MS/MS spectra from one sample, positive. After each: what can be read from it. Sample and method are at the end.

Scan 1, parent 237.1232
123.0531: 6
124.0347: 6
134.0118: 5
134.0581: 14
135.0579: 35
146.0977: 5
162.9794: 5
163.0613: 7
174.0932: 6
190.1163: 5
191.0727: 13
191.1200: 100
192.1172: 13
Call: Likely formula C12H16N2O3 ([M+H]+, ion C12H17N2O3+). RT 179 s.
Possible structures for C12H16N2O3 [M+H]+ (probability): 4-methyl-2-(pyridine-3-carbonylamino)pentanoic acid, CC(C)CC(NC(=O)c1cccnc1)C(=O)O (0.29); something else (0.71)
Assigned peaks: 191.1200 C11H15N2O+ loss of CH2O2; 191.0727 C11H11O3+ loss of CH6N2; 174.0932 C11H12NO+ loss of CH5NO2; 146.0977 C10H12N+ loss of C2H5NO3

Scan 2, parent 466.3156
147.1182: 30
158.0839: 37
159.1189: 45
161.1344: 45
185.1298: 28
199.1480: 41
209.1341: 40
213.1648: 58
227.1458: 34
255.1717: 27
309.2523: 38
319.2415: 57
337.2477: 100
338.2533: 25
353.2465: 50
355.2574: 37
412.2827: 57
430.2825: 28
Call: Likely glycocholic acid, CC(CCC(=O)NCC(=O)O)C1CCC2C3C(O)CC4CC(O)CCC4(C)C3CC(O)C12C or a close isomer (C26H43NO6, [M+H]+). Likely class: Steroids and steroid derivatives. RT 268 s.
Assigned peaks: 353.2465 C24H33O2+ loss of C2H11NO4; 319.2415 C24H31+ loss of C2H13NO6; 227.1458 C16H19O+; 213.1648 C16H21+; 209.1341 C16H17+; 199.1480 C15H19+; 161.1344 C12H17+; 159.1189 C12H15+; 147.1182 C11H15+

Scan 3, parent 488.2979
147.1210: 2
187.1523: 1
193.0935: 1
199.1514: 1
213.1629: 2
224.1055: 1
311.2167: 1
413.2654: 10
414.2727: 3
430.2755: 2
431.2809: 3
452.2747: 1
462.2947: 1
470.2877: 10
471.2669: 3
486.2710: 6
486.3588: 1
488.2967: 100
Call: Tentatively glycocholic acid, CC(CCC(=O)NCC(=O)O)C1CCC2C3C(O)CC4CC(O)CCC4(C)C3CC(O)C12C or a related isomer (C26H43NO6, [M+Na]+). Likely class: Steroids and steroid derivatives. RT 275 s.
Assigned peaks: 488.2967 C26H43NNaO6+ precursor; 470.2877 C26H41NNaO5+ loss of H2O; 413.2654 C24H38NaO4+ loss of C2H5NO2; 224.1055 C13H15NNaO+

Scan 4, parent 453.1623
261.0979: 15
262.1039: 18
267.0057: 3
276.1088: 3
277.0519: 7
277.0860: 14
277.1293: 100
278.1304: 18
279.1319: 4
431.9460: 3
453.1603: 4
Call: Likely formula C19H24N4O9 ([M+H]+, ion C19H25N4O9+). RT 52 s.
Assigned peaks: 453.1603 C19H25N4O9+ precursor; 277.0519 C17H9O4+ loss of C2H16N4O5; 262.1039 C9H16N3O6+ loss of C10H9NO3

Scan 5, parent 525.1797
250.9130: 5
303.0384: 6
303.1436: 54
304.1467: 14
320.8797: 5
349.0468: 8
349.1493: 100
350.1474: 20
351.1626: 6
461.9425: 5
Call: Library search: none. Ranked ion formulas (unconfirmed): C26H29N4O6S+, score 0.25. Mass differences fit C6H8O6 to 349.1493. RT 139 s.

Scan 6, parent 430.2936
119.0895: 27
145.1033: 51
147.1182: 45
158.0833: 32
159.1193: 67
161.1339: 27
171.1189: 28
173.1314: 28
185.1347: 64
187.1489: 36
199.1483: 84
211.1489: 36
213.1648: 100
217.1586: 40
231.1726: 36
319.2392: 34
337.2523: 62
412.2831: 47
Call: [M+H-2H2O]+ of C26H43NO6; best candidate, uncertain: glycohyocholic acid, CC(CCC(=O)NCC(=O)O)C1CCC2C3C(O)C(O)C4CC(O)CCC4(C)C3CCC12C. Likely class: Steroids and steroid derivatives. RT 292 s.
Possible structures for C26H43NO6 [M+H-2H2O]+ (probability): glycohyocholic acid, CC(CCC(=O)NCC(=O)O)C1CCC2C3C(O)C(O)C4CC(O)CCC4(C)C3CCC12C (0.56); something else (0.44)
Assigned peaks: 412.2831 C26H38NO3+ loss of H2O; 337.2523 C24H33O+ loss of C2H7NO3; 217.1586 C15H21O+; 213.1648 C16H21+; 211.1489 C16H19+; 199.1483 C15H19+; 187.1489 C14H19+; 185.1347 C14H17+; 171.1189 C13H15+; 161.1339 C12H17+; 147.1182 C11H15+

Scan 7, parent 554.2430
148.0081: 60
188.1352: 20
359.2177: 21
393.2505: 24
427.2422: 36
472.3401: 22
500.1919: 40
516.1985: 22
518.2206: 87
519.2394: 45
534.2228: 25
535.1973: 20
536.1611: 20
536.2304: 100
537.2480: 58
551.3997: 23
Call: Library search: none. Ranked ion formulas (unconfirmed): C27H42NO7P2+, score 0.22. RT 228 s.

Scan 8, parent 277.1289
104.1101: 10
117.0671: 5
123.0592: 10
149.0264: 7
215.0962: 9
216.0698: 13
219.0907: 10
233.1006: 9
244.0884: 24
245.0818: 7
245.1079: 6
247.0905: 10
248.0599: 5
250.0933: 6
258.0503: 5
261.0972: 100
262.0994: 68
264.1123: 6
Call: Ion formula probably C13H17N4O3+. RT 19 s.

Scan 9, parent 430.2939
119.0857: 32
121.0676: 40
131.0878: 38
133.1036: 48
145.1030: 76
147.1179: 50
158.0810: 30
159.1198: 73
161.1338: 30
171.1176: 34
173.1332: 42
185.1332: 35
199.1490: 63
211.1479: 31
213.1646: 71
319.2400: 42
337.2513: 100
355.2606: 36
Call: [M+H-2H2O]+ of C26H43NO6; best candidate, uncertain: glycohyocholic acid, CC(CCC(=O)NCC(=O)O)C1CCC2C3C(O)C(O)C4CC(O)CCC4(C)C3CCC12C. RT 255 s.
Possible structures for C26H43NO6 [M+H-2H2O]+ (probability): glycohyocholic acid, CC(CCC(=O)NCC(=O)O)C1CCC2C3C(O)C(O)C4CC(O)CCC4(C)C3CCC12C (0.56); something else (0.44)
Assigned peaks: 337.2513 C24H33O+ loss of C2H7NO3; 213.1646 C16H21+; 211.1479 C16H19+; 199.1490 C15H19+; 185.1332 C14H17+; 173.1332 C13H17+; 171.1176 C13H15+; 161.1338 C12H17+; 158.0810 C7H12NO3+; 147.1179 C11H15+; 145.1030 C11H13+; 119.0857 C9H11+

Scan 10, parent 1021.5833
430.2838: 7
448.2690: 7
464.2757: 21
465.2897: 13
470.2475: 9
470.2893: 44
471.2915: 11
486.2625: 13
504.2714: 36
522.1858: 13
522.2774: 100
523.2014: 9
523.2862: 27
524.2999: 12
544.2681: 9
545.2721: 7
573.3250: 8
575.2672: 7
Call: Ion formula probably C52H90N2NaO12S2+. Much of the strong signal is not assigned to this ion. RT 285 s.

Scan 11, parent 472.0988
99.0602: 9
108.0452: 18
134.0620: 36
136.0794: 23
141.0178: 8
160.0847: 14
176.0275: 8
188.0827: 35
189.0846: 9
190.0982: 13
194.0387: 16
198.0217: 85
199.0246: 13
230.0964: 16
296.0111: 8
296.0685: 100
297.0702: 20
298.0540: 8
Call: Likely formula C18H21N3O10S ([M+H]+, ion C18H22N3O10S+). RT 185 s.
Possible structures for C18H21N3O10S [M+H]+ (probability): CC(=O)Nc1ccc(S(=O)(=O)N(c2cc(C)on2)C2OC(C(=O)O)C(O)C(O)C2O)cc1 (in silico) (0.18); CC(=O)Nc1ccc(S(=O)(=O)Nc2cc(CC3OC(C(=O)O)C(O)C(O)C3O)on2)cc1 (in silico) (0.03); something else (0.79)
Assigned peaks: 198.0217 C8H8NO3S+; 194.0387 C8H8N3OS+; 190.0982 C10H12N3O+; 188.0827 C10H10N3O+; 176.0275 C8H6N3S+; 141.0178 C6H5O4+; 136.0794 C5H14NOS+; 134.0620 C8H8NO+; 108.0452 C6H6NO+

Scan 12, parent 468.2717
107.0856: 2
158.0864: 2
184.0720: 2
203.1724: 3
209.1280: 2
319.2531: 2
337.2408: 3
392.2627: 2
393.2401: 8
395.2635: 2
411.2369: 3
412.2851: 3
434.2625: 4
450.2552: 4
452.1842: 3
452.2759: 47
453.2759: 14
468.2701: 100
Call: Ion formula probably C26H39NNaO5+. This ion alone may not settle the call. RT 296 s.

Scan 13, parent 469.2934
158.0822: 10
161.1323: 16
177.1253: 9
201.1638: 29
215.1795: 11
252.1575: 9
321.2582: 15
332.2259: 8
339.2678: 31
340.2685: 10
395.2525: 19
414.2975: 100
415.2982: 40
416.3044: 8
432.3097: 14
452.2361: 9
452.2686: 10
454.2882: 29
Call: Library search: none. No formula scored well. Mass differences fit NH3 to 452.2686. RT 304 s.

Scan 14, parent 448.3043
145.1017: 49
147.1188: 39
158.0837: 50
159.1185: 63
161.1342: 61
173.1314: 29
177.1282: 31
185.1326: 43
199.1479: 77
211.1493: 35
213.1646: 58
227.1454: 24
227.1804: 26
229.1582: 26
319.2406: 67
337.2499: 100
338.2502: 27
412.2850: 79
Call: Ion formula C26H42NO5+; adduct and structure open. RT 242 s.
Assigned peaks: 412.2850 C26H38NO3+ loss of 2 H2O; 338.2502 C23H32NO+ loss of C3H10O4; 319.2406 C24H31+ loss of C2H11NO5; 229.1582 C16H21O+; 227.1804 C17H23+; 227.1454 C16H19O+; 213.1646 C16H21+; 211.1493 C16H19+; 199.1479 C15H19+; 185.1326 C14H17+; 177.1282 C12H17O+; 161.1342 C12H17+; 159.1185 C12H15+; 147.1188 C11H15+; 145.1017 C11H13+

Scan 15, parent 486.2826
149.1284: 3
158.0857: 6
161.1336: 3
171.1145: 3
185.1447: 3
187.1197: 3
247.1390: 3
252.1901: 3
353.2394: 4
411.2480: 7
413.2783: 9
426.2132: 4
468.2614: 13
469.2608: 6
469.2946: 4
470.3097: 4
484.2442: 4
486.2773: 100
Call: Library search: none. No formula scored well. Mass differences fit NH3 to 469.2608. Low-mass fragments fit 161.1336 C12H17+, 149.1284 C6H17N2O2+. RT 267 s.

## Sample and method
Source given for the study: animalia
Instrument: maXis
Preparation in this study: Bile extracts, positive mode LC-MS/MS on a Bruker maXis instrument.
Material: bile
Method: positive mode LC-MS/MS, maXis
Data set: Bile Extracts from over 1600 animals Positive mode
